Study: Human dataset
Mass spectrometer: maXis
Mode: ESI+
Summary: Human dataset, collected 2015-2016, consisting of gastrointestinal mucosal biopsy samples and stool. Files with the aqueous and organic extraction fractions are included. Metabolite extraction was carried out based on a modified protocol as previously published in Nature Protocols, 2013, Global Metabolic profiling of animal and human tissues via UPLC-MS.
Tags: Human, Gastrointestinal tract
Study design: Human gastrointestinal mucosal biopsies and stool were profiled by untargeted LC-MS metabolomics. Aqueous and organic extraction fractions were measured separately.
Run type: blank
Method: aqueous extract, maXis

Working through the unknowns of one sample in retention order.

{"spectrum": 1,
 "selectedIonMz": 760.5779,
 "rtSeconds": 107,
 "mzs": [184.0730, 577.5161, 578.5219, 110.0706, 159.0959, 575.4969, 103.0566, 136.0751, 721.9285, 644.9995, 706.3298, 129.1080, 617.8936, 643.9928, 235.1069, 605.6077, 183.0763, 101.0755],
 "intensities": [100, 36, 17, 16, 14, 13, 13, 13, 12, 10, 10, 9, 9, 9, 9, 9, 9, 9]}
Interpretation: A weak lead: PC 34:1, C42H82NO8P, [M+H]+. This scan alone may not settle the call.
Peak assignments: 136.0751 = C8H10NO+; 183.0763 = C6H16O4P+; 235.1069 = C10H20O4P+; 575.4969 = C37H67O4+ loss of C5H16NO4P; 577.5161 = C37H69O4+ loss of C5H14NO4P

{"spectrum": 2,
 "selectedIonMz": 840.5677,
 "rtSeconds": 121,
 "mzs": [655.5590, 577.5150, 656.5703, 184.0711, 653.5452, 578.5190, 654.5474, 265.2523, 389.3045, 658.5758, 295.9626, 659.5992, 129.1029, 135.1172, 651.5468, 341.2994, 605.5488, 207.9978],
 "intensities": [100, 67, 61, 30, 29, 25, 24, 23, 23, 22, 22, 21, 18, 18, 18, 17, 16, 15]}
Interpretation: A weak lead: PS 40:4, C46H82NO10P, [M+H]+.
Peak assignments: 135.1172 = C10H15+; 265.2523 = C18H33O+; 389.3045 = C25H41O3+; 577.5150 = C37H69O4+; 605.5488 = C39H73O4+; 651.5468 = C40H76O4P+ loss of C6H7NO6; 656.5703 = C39H79NO4P+ loss of C7H4O6; 658.5758 = C42H76NO4+ loss of C4H7O6P; 659.5992 = C43H79O4+ loss of C3H4NO6P

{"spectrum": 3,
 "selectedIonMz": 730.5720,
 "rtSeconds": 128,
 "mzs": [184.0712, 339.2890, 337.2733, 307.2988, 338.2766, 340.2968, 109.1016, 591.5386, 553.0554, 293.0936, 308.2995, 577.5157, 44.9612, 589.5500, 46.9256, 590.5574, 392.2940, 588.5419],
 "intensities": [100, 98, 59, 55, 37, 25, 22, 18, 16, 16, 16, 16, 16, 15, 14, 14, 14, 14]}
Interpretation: Best ion formula, uncertain: C41H81NO7P+.
Peak assignments: 109.1016 = C8H13+; 307.2988 = C21H39O+; 337.2733 = C21H37O3+; 339.2890 = C21H39O3+; 577.5157 = C37H69O4+ loss of C4H12NO3P; 588.5419 = C35H75NO3P+ loss of C6H6O4; 589.5500 = C39H73O3+ loss of C2H8NO4P; 590.5574 = C35H77NO3P+ loss of C6H4O4

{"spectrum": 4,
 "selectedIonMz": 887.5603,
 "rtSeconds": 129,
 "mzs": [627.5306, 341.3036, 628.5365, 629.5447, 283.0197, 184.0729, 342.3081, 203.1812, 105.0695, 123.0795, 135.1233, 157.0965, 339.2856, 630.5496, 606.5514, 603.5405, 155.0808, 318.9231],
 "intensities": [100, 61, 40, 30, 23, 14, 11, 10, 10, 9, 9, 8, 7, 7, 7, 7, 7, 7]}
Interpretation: Ion C47H84O13P+, likely [M+H]+ of C47H83O13P; structure open.
Peak assignments: 105.0695 = C8H9+; 123.0795 = C8H11O+; 283.0197 = C8H12O9P+; 339.2856 = C21H39O3+; 341.3036 = C21H41O3+; 627.5306 = C41H71O4+

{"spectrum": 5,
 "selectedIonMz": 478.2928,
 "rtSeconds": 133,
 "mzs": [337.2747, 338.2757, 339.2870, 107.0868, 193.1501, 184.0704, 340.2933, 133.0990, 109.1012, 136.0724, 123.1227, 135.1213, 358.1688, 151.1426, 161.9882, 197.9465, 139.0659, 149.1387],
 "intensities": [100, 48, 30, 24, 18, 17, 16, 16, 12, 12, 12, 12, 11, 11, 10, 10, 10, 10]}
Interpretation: Best ion formula, uncertain: C23H45NO7P+.
Peak assignments: 109.1012 = C8H13+; 337.2747 = C21H37O3+ loss of C2H8NO4P; 339.2870 = C21H39O3+ loss of C2H6NO4P

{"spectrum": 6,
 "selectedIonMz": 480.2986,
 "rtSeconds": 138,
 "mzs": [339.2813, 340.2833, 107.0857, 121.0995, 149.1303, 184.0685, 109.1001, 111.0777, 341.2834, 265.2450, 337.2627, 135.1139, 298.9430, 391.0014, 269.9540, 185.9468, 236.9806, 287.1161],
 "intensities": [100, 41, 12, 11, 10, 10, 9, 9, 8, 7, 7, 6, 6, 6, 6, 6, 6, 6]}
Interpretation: Losses from the precursor: C2H8NO4P to 339.2813. Small ions: 107.0857 C8H11+.

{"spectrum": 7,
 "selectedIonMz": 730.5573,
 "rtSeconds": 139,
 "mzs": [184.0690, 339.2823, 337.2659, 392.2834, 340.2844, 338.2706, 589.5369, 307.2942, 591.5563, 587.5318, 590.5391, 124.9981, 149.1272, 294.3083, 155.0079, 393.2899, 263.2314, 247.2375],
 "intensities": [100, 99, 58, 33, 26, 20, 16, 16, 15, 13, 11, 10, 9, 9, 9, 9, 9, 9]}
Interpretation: Losses from the precursor: C2H8NO4P to 589.5369. Small ions: 149.1272 C6H17N2O2+.

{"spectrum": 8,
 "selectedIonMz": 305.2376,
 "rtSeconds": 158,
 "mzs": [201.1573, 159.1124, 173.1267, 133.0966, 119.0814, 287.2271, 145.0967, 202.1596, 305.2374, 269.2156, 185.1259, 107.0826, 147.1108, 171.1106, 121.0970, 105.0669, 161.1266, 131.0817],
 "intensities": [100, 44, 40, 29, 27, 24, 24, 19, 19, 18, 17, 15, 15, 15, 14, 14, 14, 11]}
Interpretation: Losses from the precursor: H2O to 287.2271, 2 H2O to 269.2156.
